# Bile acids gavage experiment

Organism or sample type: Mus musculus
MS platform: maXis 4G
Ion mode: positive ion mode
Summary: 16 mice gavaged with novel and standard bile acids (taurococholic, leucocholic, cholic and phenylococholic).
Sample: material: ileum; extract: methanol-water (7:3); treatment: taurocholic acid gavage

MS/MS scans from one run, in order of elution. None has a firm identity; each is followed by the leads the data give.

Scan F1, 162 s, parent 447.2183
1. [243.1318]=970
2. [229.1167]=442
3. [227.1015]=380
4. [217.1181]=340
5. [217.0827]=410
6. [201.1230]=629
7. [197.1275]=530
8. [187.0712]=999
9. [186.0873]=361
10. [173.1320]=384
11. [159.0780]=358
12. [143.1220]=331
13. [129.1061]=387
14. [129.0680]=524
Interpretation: Tentative composition C20H32N4NaO6+. Another ion of the same compound would help confirm this.
Assigned peaks: 159.0780 = C9H12NaO+; 173.1320 = C13H17+; 186.0873 = C7H12N3O3+; 187.0712 = C7H11N2O4+; 201.1230 = C9H17N2O3+; 217.1181 = C9H17N2O4+; 227.1015 = C8H16N2NaO4+; 229.1167 = C8H18N2NaO4+; 243.1318 = C9H20N2NaO4+

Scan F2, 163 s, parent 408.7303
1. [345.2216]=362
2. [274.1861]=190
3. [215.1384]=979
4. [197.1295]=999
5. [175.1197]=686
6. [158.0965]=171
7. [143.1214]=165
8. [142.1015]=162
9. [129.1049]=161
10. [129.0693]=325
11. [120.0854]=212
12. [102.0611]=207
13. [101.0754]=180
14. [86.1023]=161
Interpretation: Low-mass fragments fit 158.0965 C11H12N+, 129.0693 C10H9+.

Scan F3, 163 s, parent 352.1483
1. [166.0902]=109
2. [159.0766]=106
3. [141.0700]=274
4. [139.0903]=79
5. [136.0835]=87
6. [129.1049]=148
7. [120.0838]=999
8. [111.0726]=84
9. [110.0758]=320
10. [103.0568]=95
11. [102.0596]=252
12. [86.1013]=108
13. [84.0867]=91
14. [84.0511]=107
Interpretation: Tentative composition C16H22N3O6+. Much of the strong signal is not assigned to this ion.

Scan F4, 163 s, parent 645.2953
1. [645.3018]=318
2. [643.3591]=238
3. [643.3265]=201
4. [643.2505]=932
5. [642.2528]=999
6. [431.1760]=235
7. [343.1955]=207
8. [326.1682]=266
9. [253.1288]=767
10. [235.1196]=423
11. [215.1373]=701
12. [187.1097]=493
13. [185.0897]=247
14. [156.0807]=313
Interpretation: Low-mass fragments fit 156.0807 C11H10N+.

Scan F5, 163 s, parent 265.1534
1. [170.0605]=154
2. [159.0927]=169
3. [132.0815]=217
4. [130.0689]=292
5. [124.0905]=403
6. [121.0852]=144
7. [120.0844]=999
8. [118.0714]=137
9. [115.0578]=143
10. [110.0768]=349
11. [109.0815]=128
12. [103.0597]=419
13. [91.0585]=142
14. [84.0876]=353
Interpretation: C14H21N2O3+; most likely C14H20N2O3 as [M+H]+. No structure assigned. Much of the strong signal is not assigned to this ion.

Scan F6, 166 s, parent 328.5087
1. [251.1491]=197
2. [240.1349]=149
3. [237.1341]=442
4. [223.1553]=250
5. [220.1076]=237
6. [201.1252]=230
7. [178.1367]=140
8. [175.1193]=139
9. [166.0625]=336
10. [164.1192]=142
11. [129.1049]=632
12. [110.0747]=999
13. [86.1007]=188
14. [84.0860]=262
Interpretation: No annotation.

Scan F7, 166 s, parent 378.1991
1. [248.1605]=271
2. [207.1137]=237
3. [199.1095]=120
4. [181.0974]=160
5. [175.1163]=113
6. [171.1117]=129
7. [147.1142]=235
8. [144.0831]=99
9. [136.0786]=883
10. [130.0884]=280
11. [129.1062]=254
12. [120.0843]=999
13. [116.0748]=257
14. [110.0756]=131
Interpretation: No annotation.

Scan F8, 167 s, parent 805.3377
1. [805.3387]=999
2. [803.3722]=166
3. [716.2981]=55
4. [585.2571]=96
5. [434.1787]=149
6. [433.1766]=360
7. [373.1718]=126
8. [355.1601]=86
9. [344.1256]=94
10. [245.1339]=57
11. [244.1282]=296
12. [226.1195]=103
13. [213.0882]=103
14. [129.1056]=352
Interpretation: Tentative composition C32H53N8O14S+.
Assigned peaks: 226.1195 = C10H16N3O3+; 805.3387 = C32H53N8O14S+ (precursor)

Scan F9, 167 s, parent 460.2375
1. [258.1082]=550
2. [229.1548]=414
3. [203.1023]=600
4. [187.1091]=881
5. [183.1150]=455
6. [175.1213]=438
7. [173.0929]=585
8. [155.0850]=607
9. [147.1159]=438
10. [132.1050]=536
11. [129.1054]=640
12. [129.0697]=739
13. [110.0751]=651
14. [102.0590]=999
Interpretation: Tentative composition C19H34N5O8+. A better scan would help confirm this.
Assigned peaks: 129.0697 = C10H9+; 155.0850 = C12H11+; 173.0929 = C7H13N2O3+; 203.1023 = C8H15N2O4+; 229.1548 = C11H21N2O3+; 258.1082 = C10H16N3O5+
Structure candidates for C19H33N5O8 [M+H]+, most likely first: 14% CC(C)CC(NC(=O)C(CC(=O)O)NC(=O)C(CC(N)=O)NC(=O)C(N)C(C)C)C(=O)O; 3% CCC(C)C(NC(=O)C(CC(=O)O)NC(=O)C(CC(N)=O)NC(=O)C(N)C(C)C)C(=O)O (in silico); 83% none of these

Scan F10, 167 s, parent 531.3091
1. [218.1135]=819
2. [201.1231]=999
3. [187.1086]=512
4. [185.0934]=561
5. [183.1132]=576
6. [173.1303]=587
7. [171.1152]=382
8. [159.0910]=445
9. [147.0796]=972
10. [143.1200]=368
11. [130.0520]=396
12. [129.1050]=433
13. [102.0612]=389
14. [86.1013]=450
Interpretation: Low-mass fragments fit 159.0910 C10H11N2+. Possible markers: 159.0910 (tryptophan immonium).

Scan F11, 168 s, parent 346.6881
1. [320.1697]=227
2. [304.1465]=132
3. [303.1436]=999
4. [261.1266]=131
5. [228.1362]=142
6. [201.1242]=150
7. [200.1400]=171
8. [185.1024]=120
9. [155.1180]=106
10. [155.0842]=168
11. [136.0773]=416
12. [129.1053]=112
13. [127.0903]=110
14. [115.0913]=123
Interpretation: No annotation.

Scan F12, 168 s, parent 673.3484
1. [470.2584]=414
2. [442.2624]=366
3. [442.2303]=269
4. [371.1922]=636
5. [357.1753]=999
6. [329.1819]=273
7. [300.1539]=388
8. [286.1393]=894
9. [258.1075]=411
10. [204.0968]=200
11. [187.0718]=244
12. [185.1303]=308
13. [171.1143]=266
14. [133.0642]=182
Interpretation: C28H49N8O11+; most likely C28H48N8O11 as [M+H]+. No structure assigned. Likely class: Carboxylic acids and derivatives.
Assigned peaks: 133.0642 = C9H9O+; 187.0718 = C7H11N2O4+; 286.1393 = C12H20N3O5+; 357.1753 = C14H29O10+; 442.2624 = C15H36N7O8+

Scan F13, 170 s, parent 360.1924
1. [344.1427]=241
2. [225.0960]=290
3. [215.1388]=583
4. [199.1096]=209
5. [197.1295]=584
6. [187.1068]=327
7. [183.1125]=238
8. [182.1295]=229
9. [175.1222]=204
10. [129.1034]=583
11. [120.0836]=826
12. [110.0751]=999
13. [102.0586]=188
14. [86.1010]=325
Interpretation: Unknown.

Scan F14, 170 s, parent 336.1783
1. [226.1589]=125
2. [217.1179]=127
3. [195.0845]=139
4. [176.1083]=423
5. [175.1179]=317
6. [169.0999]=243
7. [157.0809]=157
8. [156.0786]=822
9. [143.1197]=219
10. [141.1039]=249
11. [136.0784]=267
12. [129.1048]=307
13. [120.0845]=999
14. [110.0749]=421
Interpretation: Tentative composition C18H26NO5+. A better scan would help confirm this. Much of the strong signal is not assigned to this ion.

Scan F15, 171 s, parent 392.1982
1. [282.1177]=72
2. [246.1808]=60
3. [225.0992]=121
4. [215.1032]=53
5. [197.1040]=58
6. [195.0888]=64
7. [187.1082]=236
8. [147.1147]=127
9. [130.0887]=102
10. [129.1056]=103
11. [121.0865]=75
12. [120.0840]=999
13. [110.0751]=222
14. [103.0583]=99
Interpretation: Tentative formulas, best first: C20H30N3O3S+ (score 0.13, explains 55%).

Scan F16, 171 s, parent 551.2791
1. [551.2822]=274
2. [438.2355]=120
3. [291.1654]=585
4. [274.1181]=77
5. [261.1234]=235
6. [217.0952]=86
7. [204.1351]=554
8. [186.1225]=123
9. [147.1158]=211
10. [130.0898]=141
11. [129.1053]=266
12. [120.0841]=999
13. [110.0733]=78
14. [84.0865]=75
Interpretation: C25H39N6O8+; most likely C25H38N6O8 as [M+H]+. No structure assigned. Likely class: Polypeptides.
Assigned peaks: 204.1351 = C8H18N3O3+; 261.1234 = C14H17N2O3+; 274.1181 = C14H16N3O3+; 291.1654 = C11H23N4O5+; 438.2355 = C20H32N5O6+; 551.2822 = C25H39N6O8+ (precursor)
Structure candidates for C25H38N6O8 [M+H]+, most likely first: 23% CC(=O)NC(C)C(=O)NC(Cc1ccccc1)C(=O)NC(CO)C(=O)NCC(=O)NC(CCCCN)C(=O)O (in silico); 77% none of these

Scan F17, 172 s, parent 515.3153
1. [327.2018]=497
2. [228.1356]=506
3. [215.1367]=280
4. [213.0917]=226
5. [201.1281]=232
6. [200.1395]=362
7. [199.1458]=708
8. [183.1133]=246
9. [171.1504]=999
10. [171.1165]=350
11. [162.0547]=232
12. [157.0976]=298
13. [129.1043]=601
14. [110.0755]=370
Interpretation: C23H43N6O7+; most likely C23H42N6O7 as [M+H]+. No structure assigned. A better scan would help confirm this.
Assigned peaks: 157.0976 = C7H13N2O2+; 162.0547 = C9H8NO2+; 171.1165 = C13H15+; 183.1133 = C9H15N2O2+; 200.1395 = C9H18N3O2+; 201.1281 = C14H17O+; 213.0917 = C14H13O2+; 327.2018 = C15H27N4O4+
Structure candidates for C23H42N6O7 [M+H]+, most likely first: 14% CC(NC(=O)C(NC(=O)CNC(=O)C(C)NC(=O)C(NC(=O)C(N)C(C)C)C(C)C)C(C)C)C(=O)O (in silico); 86% none of these

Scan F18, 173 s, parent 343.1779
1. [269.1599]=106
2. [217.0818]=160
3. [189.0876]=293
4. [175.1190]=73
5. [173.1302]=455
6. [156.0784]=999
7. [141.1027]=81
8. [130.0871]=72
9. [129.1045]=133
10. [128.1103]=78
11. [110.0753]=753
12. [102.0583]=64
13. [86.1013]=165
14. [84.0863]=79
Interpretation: Low-mass fragments fit 141.1027 C7H13N2O+, 130.0871 C6H12NO2+.

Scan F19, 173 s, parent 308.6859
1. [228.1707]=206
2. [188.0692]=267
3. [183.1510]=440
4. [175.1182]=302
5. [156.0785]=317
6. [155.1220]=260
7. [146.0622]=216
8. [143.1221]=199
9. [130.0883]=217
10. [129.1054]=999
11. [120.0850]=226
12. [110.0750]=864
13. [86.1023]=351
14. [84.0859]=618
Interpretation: No annotation.

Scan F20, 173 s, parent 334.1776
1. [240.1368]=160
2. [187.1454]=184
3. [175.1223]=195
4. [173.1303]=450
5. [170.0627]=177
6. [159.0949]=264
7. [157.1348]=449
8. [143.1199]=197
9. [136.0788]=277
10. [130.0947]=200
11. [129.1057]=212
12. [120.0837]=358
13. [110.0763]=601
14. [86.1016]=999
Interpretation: Tentative composition C14H28N3O4S+. A better scan would help confirm this.

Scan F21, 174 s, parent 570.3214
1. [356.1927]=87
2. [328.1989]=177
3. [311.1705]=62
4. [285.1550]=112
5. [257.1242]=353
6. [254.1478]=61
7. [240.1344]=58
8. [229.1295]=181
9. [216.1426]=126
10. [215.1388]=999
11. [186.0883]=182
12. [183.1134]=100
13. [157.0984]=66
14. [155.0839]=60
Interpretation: C25H44N7O8+; most likely C25H43N7O8 as [M+H]+. No structure assigned.
Assigned peaks: 183.1134 = C9H15N2O2+; 186.0883 = C7H12N3O3+; 215.1388 = C10H19N2O3+; 229.1295 = C9H17N4O3+; 240.1344 = C11H18N3O3+; 328.1989 = C14H26N5O4+; 356.1927 = C15H26N5O5+

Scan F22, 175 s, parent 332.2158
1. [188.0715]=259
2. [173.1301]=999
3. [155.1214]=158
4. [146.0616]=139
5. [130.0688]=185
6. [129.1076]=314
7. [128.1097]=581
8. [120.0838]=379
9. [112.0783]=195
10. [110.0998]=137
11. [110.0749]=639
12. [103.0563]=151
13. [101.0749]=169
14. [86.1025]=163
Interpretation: Ion formula C15H30N3O5+; adduct and structure open. A better scan would help confirm this. Much of the strong signal is not assigned to this ion.

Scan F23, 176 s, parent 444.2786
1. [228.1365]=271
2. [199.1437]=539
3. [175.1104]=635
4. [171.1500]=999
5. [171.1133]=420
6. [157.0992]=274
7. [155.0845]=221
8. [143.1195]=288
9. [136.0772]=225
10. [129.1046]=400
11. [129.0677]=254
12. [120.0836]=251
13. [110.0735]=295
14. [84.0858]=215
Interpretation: Low-mass fragments fit 171.1500 C9H19N2O+.

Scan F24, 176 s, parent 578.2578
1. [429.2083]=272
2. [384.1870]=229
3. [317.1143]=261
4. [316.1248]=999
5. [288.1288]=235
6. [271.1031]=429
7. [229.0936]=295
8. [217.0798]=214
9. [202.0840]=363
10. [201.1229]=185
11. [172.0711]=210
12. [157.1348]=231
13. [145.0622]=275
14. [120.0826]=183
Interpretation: C22H40N7O9S+; most likely C22H39N7O9S as [M+H]+. No structure assigned. Likely class: Polypeptides. A better scan would help confirm this.
Assigned peaks: 172.0711 = C6H10N3O3+; 201.1229 = C9H17N2O3+; 202.0840 = C8H8N7+; 217.0798 = C12H13N2S+; 229.0936 = C8H13N4O4+; 316.1248 = C11H18N5O6+

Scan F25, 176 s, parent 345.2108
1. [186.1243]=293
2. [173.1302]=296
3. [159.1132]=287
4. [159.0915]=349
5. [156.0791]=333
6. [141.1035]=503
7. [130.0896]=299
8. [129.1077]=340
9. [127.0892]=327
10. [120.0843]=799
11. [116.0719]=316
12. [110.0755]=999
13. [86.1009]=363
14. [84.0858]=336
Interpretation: Ion formula C15H29N4O5+; adduct and structure open. A better scan would help confirm this. Much of the strong signal is not assigned to this ion.

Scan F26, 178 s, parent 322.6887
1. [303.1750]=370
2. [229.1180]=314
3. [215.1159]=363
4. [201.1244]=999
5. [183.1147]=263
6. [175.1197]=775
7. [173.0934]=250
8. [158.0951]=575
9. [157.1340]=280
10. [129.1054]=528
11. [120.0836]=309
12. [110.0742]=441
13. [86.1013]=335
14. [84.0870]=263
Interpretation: No annotation.

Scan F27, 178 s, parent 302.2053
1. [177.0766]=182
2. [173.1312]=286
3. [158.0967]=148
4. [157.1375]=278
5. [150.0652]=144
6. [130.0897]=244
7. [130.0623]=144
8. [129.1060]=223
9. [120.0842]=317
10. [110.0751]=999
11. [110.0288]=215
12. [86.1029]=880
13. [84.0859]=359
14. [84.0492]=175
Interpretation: Unknown.

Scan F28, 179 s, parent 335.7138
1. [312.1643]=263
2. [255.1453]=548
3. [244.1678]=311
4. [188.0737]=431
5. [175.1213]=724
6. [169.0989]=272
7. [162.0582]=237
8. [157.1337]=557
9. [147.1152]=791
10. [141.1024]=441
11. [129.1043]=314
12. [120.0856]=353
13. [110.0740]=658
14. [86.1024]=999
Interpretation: No confident match or formula.

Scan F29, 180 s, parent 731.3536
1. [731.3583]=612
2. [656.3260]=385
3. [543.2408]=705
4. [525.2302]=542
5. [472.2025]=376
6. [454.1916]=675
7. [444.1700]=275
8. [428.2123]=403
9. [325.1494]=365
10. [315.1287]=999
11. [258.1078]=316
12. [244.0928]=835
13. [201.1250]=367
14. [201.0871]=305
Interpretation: C30H51N8O13+; most likely C30H50N8O13 as [M+H]+. No structure assigned. Likely class: Polypeptides.
Assigned peaks: 201.0871 = C8H13N2O4+; 244.0928 = C9H14N3O5+; 258.1078 = C10H16N3O5+; 543.2408 = C22H35N6O10+; 656.3260 = C28H46N7O11+ (loss of C2H5NO2); 731.3583 = C30H51N8O13+ (precursor)
